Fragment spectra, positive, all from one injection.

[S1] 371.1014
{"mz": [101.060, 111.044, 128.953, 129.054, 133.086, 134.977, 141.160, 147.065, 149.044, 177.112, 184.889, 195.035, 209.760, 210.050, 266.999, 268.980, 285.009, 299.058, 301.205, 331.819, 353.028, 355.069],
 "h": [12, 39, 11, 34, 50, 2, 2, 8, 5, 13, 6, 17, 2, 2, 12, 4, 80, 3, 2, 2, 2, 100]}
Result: Likely siloxane background ion. Retention 217 s.

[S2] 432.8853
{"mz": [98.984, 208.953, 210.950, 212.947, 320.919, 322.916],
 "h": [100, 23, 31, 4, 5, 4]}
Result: Likely inorganic or metal-containing ion. Retention 144 s.

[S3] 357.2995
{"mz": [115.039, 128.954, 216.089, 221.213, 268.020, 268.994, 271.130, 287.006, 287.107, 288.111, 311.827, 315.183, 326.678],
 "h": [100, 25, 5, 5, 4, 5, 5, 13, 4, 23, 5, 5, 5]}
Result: Likely formula C21H40O4 ([M+H]+, ion C21H41O4+). This scan alone may not settle the call. Retention 274 s.
Assigned peaks: 115.039: C5H7O3+

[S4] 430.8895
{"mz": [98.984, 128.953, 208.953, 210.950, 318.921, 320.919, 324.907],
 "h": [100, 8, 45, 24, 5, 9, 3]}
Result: Likely inorganic or metal-containing ion. Retention 205 s.

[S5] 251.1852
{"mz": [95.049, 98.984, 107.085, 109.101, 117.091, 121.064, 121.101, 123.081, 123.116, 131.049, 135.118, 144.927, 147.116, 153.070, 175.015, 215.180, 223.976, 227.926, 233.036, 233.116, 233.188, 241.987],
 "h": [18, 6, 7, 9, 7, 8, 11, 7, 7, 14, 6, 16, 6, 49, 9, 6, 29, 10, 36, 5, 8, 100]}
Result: The ion is C12H27O5+. This scan alone may not settle the call. Retention 251 s.

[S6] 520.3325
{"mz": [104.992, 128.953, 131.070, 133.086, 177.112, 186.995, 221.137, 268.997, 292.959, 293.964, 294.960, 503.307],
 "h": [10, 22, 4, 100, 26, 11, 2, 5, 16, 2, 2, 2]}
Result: Tentatively undecaethylene glycol, OCCOCCOCCOCCOCCOCCOCCOCCOCCOCCOCCO (C22H46O12, [M+NH4]+). This scan alone may not settle the call. Retention 195 s.
Candidates for C22H46O12 [M+NH4]+, with the chance of each: undecaethylene glycol, OCCOCCOCCOCCOCCOCCOCCOCCOCCOCCOCCO (0.66) | something else (0.34)
Assigned peaks: 131.070: C6H11O3+ | 133.086: C6H13O3+ | 177.112: C8H17O4+

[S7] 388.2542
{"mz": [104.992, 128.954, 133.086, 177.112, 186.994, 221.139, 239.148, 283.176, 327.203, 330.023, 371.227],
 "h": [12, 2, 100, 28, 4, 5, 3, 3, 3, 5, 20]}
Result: Likely Octaethylene glycol, OCCOCCOCCOCCOCCOCCOCCOCCO (C16H34O9, [M+NH4]+). Likely class: Organooxygen compounds. Retention 193 s.
Candidates for C16H34O9 [M+NH4]+, with the chance of each: Octaethylene glycol, OCCOCCOCCOCCOCCOCCOCCOCCO (0.80) | something else (0.20)
Assigned peaks: 133.086: C6H13O3+ from *CCOCCOCCO | 177.112: C8H17O4+ from *CCOCCOCCOCCO | 371.227: C16H35O9+

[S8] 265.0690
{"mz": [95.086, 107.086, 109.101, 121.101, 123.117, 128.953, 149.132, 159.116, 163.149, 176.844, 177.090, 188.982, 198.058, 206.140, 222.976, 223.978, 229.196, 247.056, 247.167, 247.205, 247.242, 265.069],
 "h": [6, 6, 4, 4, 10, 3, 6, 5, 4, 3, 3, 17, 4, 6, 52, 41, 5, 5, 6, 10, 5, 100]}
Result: Fragments with one fitting formula: 109.101 C8H13+, 107.086 C8H11+, 95.086 C7H11+. Retention 247 s.

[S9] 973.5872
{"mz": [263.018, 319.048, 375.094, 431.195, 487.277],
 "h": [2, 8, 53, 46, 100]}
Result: Tentative composition C58H87O8P2+. This scan alone may not settle the call. Retention 163 s.
Candidates for C29H43O4P [2M+H]+, with the chance of each: CC(C)(C)c1cc2c(c(C(C)(C)C)c1)OP(=O)(O)Oc1c(cc(C(C)(C)C)cc1C(C)(C)C)C2 (0.30) | something else (0.70)
Assigned peaks: 319.048: C12H17O6P2+ | 431.195: C17H37O8P2+

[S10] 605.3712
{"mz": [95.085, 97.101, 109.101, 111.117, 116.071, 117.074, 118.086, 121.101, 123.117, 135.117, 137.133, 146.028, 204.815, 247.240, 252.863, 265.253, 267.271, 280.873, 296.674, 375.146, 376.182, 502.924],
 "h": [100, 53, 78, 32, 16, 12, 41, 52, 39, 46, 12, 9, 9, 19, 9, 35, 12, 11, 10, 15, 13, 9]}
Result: Fragments with one fitting formula: 137.133 C10H17+, 135.117 C10H15+, 123.117 C9H15+, 121.101 C9H13+, 118.086 C5H12NO2+, 116.071 C5H10NO2+, 111.117 C8H15+, 109.101 C8H13+, 97.101 C7H13+, 95.085 C7H11+. Retention 181 s.

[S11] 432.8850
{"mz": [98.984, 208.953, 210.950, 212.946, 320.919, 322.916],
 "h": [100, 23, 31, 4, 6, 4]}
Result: Likely inorganic or metal-containing ion. Retention 208 s.

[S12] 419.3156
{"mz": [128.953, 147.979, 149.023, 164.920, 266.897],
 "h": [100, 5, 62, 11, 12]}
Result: Tentative composition C26H43O4+. Much of the strong signal is not assigned to this ion. Retention 209 s.

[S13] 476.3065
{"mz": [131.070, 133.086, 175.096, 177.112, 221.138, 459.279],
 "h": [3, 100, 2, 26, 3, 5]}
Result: Likely decaethylene glycol, OCCOCCOCCOCCOCCOCCOCCOCCOCCOCCO (C20H42O11, [M+NH4]+). Likely class: Organooxygen compounds. Retention 192 s.
Candidates for C20H42O11 [M+NH4]+, with the chance of each: decaethylene glycol, OCCOCCOCCOCCOCCOCCOCCOCCOCCOCCO (0.87) | something else (0.13)
Assigned peaks: 133.086: C6H13O3+ from *CCOCCOCCO | 177.112: C8H17O4+ from *CCOCCOCCOCCO | 459.279: C20H43O11+

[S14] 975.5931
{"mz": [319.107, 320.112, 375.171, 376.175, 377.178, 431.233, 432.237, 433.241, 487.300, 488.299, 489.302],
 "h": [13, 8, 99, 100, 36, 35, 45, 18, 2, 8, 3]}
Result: Tentative composition C58H87O8P2+. What was isolated is the M+2 isotope of that ion. Retention 165 s.

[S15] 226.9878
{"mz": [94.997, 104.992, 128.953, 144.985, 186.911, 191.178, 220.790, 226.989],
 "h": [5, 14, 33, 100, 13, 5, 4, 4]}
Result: Reads as salt cluster ion (C4H7O5Na4+). Retention 201 s.

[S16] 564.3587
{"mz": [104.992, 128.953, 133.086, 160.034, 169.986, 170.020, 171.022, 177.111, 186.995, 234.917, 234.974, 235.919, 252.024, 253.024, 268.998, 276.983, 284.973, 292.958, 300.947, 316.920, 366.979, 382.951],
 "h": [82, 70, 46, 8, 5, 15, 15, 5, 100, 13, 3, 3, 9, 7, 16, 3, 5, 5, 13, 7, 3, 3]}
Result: The ion is C24H54NO13+. This scan alone may not settle the call. Retention 196 s.

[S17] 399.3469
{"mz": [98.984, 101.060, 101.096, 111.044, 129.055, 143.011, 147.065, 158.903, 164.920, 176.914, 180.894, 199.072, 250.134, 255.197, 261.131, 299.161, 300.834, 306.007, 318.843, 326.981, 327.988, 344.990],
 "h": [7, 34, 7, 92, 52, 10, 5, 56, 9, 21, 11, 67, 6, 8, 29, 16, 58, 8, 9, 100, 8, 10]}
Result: Likely formula C24H46O4 ([M+H]+, ion C24H47O4+). Much of the strong signal is not assigned to this ion. Retention 158 s.

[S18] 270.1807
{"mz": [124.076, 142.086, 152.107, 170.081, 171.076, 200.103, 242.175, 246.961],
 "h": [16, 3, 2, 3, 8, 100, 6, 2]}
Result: Ranked ion formulas (unconfirmed): C13H24N3O3+, score 0.81. The first would be C13H23N3O3 as [M+H]+. Under C13H24N3O3+: fragments: 200.103 C8H14N3O3+, 171.076 C7H11N2O3+, 124.076 C7H10NO+. Retention 232 s.

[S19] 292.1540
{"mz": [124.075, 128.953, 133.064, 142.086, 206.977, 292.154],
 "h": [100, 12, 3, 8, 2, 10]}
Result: Tentative composition C16H22NO4+. Retention 269 s.
Assigned peaks: 124.075: C7H10NO+ | 142.086: C7H12NO2+ | 292.154: C16H22NO4+ precursor

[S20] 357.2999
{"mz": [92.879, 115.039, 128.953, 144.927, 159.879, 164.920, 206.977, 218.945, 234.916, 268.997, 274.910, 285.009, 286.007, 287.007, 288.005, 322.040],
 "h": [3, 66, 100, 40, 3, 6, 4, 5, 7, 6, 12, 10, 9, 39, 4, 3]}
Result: Likely formula C21H40O4 ([M+H]+, ion C21H41O4+). Much of the strong signal is not assigned to this ion. Retention 207 s.

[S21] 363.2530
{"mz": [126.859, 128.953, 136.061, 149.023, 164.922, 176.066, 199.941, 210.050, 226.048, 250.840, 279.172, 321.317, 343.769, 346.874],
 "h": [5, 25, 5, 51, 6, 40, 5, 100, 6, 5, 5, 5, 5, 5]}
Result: Tentative composition C22H35O4+. Much of the strong signal is not assigned to this ion. Retention 218 s.

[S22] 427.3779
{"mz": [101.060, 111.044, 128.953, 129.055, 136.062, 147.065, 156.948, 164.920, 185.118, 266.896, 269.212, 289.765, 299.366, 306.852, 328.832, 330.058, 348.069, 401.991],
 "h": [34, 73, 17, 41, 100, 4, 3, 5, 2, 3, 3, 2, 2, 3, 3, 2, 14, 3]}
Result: Fragments with one fitting formula: 129.055 C6H9O3+, 111.044 C6H7O2+, 101.060 C5H9O2+. Retention 211 s.

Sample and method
Organism: Homo sapiens
MS platform: LTQ Orbitrap Velos
Material: cultured lung cells, lipid extract
Time: 36 h
Treatment: pandemic H1N1 influenza virus (Cal04)
Extract: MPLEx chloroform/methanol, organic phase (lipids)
Strain: Calu-3
Method: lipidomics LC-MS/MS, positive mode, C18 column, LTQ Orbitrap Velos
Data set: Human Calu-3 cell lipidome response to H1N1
